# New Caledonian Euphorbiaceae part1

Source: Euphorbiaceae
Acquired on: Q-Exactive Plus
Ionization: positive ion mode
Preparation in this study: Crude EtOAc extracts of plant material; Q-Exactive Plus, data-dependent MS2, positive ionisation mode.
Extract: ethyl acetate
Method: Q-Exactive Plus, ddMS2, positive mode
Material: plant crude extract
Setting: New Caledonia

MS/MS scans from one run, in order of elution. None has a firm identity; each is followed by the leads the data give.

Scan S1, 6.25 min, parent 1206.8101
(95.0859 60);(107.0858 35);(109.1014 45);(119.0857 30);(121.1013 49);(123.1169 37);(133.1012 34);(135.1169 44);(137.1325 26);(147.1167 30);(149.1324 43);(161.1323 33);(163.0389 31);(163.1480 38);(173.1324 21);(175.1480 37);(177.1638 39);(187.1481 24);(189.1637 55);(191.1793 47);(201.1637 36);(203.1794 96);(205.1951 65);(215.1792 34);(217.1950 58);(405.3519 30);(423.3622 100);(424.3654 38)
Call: Small ions: 137.1325 C10H17+, 119.0857 C9H11+, 109.1014 C8H13+, 107.0858 C8H11+, 95.0859 C7H11+. No confident formula. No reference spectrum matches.

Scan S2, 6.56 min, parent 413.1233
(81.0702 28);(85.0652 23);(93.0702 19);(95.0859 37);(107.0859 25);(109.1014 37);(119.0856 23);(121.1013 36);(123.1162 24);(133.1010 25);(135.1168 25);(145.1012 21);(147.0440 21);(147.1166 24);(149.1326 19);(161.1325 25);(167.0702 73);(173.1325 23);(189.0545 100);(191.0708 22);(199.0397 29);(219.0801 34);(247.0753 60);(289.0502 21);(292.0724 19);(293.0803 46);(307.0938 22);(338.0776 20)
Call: Small ions: 119.0856 C9H11+, 109.1014 C8H13+, 107.0859 C8H11+, 95.0859 C7H11+, 93.0702 C7H9+, 85.0652 C5H9O+, 81.0702 C6H9+. No confident formula. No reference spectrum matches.

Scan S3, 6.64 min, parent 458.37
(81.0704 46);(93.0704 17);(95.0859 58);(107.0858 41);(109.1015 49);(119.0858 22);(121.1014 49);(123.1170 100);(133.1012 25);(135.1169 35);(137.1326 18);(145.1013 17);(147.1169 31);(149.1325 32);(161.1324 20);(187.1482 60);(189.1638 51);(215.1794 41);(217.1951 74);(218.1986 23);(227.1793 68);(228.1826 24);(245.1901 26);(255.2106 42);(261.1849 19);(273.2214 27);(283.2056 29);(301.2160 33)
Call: Likely formula C30H48O3 ([M+H]+, ion C30H49O3+). What was isolated is the M+1 isotope of that ion. (p = 0.74)

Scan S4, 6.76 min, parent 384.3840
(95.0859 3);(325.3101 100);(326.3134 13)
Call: No confident formula. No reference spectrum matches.

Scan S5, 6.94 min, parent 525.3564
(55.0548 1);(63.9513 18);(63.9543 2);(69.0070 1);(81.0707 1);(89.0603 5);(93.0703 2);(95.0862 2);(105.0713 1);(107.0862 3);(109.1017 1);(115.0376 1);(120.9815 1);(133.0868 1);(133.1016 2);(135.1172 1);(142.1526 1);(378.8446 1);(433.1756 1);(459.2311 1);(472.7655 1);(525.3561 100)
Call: Small ions: 109.1017 C8H13+, 107.0862 C8H11+, 95.0862 C7H11+, 93.0703 C7H9+, 89.0603 C4H9O2+, 81.0707 C6H9+, 55.0548 C4H7+. No confident formula. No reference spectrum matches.

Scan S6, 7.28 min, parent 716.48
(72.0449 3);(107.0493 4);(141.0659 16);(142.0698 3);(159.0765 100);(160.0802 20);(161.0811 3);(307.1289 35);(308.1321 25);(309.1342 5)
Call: Small ions: 159.0765 C6H11N2O3+, 141.0659 C6H9N2O2+. No confident formula. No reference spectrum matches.

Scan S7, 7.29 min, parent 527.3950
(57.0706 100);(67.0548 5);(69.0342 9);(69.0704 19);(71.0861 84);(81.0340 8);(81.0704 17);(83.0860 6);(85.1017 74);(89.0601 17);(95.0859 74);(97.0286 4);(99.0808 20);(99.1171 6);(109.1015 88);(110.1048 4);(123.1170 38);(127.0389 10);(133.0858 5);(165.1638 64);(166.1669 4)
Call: Small ions: 165.1638 C12H21+, 109.1015 C8H13+, 99.1171 C7H15+, 99.0808 C6H11O+, 95.0859 C7H11+, 89.0601 C4H9O2+, 85.1017 C6H13+, 83.0860 C6H11+, 81.0704 C6H9+, 81.0340 C5H5O+, 71.0861 C5H11+, 69.0704 C5H9+, 69.0342 C4H5O+, 67.0548 C5H7+, 57.0706 C4H9+. No confident formula. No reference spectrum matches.

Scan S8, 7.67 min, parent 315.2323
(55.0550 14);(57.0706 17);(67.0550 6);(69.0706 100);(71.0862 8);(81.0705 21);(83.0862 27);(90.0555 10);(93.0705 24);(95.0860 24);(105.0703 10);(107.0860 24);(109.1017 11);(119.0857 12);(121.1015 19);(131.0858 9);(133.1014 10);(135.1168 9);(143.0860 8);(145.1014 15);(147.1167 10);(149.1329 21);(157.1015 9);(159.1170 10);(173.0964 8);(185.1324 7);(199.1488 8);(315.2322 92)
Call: Small ions: 157.1015 C12H13+, 143.0860 C11H11+, 131.0858 C10H11+, 119.0857 C9H11+, 109.1017 C8H13+, 107.0860 C8H11+, 105.0703 C8H9+, 95.0860 C7H11+, 93.0705 C7H9+, 90.0555 C3H8NO2+, 83.0862 C6H11+, 81.0705 C6H9+, 71.0862 C5H11+, 69.0706 C5H9+, 67.0550 C5H7+, 57.0706 C4H9+, 55.0550 C4H7+. No confident formula. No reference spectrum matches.

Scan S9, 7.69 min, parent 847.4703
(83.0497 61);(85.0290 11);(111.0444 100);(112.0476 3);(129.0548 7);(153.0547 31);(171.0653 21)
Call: Small ions: 153.0547 C8H9O3+, 129.0548 C6H9O3+, 111.0444 C6H7O2+, 85.0290 C4H5O2+, 83.0497 C5H7O+. No confident formula. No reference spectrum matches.

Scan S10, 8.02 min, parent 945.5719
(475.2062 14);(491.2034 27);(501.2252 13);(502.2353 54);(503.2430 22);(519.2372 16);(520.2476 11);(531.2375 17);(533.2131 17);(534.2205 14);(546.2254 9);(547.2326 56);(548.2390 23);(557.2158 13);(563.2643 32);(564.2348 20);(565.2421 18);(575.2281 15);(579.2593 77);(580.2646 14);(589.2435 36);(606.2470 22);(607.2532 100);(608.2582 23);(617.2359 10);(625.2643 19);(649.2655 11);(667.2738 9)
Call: No confident formula. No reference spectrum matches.

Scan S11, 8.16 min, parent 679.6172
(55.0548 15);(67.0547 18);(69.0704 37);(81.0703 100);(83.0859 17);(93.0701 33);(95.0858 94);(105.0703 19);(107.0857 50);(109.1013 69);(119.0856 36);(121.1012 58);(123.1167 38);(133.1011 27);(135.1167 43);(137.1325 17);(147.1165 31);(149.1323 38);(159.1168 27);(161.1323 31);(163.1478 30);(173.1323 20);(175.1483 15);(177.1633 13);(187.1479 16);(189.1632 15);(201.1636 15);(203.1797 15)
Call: Small ions: 137.1325 C10H17+, 119.0856 C9H11+, 109.1013 C8H13+, 107.0857 C8H11+, 105.0703 C8H9+, 95.0858 C7H11+, 93.0701 C7H9+, 83.0859 C6H11+, 81.0703 C6H9+, 69.0704 C5H9+, 67.0547 C5H7+, 55.0548 C4H7+. No confident formula. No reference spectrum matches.

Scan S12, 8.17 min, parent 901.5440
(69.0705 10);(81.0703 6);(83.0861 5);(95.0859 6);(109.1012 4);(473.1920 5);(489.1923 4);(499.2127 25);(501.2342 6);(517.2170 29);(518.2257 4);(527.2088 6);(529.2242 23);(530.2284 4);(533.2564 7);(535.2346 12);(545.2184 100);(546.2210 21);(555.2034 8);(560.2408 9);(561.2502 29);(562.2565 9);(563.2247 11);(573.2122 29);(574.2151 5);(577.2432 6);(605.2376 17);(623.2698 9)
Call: Small ions: 95.0859 C7H11+, 83.0861 C6H11+, 81.0703 C6H9+, 69.0705 C5H9+. No confident formula. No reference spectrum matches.

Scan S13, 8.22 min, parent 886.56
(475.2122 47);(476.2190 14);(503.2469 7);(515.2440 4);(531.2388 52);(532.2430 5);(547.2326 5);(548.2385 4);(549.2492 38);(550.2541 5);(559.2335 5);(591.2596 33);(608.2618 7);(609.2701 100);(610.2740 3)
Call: Best ion formula, uncertain: C55H73N4O6+. What was isolated is the M+1 isotope of that ion. (p = 0.65)

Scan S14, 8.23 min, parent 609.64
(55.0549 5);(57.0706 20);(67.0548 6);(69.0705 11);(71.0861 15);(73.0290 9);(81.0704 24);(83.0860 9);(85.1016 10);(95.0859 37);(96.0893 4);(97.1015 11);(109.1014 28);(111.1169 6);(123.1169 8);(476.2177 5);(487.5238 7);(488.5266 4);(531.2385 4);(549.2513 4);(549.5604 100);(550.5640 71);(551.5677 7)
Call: Small ions: 111.1169 C8H15+, 109.1014 C8H13+, 97.1015 C7H13+, 95.0859 C7H11+, 85.1016 C6H13+, 83.0860 C6H11+, 81.0704 C6H9+, 73.0290 C3H5O2+, 71.0861 C5H11+, 69.0705 C5H9+, 67.0548 C5H7+, 57.0706 C4H9+. No confident formula. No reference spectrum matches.

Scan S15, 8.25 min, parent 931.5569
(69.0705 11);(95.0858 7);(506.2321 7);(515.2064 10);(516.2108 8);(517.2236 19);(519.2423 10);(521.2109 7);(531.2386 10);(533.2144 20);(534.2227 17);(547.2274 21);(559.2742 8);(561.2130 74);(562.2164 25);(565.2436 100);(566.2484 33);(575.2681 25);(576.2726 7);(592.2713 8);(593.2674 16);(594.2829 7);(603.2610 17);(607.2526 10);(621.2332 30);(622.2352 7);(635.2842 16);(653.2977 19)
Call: Small ions: 95.0858 C7H11+, 69.0705 C5H9+. No confident formula. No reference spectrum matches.

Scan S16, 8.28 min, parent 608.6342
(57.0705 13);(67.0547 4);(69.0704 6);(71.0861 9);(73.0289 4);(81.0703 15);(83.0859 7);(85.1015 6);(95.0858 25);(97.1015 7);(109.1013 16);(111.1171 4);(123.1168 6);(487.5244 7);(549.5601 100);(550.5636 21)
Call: Small ions: 109.1013 C8H13+, 97.1015 C7H13+, 95.0858 C7H11+, 85.1015 C6H13+, 83.0859 C6H11+, 81.0703 C6H9+, 71.0861 C5H11+, 69.0704 C5H9+, 57.0705 C4H9+. No confident formula. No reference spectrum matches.

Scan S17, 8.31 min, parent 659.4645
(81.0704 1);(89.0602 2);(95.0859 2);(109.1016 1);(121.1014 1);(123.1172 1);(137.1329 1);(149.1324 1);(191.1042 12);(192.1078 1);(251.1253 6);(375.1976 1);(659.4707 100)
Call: Small ions: 137.1329 C10H17+, 109.1016 C8H13+, 95.0859 C7H11+, 89.0602 C4H9O2+, 81.0704 C6H9+. No confident formula. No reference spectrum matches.

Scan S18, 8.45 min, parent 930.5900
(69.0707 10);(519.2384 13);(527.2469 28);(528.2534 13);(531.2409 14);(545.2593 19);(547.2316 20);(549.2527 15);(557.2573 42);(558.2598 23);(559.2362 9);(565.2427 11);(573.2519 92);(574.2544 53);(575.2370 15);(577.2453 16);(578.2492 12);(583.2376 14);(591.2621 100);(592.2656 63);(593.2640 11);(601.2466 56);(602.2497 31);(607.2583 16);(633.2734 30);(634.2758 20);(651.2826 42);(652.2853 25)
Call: Small ions: 69.0707 C5H9+. No confident formula. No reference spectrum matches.

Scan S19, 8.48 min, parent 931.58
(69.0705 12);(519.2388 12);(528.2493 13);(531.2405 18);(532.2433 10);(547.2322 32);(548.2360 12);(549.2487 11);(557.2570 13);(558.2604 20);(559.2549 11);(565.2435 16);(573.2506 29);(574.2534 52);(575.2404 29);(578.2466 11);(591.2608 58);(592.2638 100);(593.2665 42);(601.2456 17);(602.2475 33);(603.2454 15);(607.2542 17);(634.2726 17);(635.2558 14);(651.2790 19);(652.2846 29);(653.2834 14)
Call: Small ions: 69.0705 C5H9+. No confident formula. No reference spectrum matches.
